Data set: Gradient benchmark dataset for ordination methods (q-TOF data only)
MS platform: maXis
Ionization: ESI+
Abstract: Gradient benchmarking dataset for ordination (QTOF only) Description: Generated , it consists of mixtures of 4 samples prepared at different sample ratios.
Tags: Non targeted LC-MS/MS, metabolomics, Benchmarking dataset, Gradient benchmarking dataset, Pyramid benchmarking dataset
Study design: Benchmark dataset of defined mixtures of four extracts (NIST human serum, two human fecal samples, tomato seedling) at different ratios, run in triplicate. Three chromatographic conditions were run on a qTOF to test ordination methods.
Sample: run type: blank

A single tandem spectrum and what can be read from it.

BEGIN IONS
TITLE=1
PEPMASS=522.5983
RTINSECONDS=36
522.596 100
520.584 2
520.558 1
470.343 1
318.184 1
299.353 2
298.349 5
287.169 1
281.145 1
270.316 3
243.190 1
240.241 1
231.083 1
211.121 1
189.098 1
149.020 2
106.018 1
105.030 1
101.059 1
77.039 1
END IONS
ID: Best ion formula, uncertain: C36H76N+.
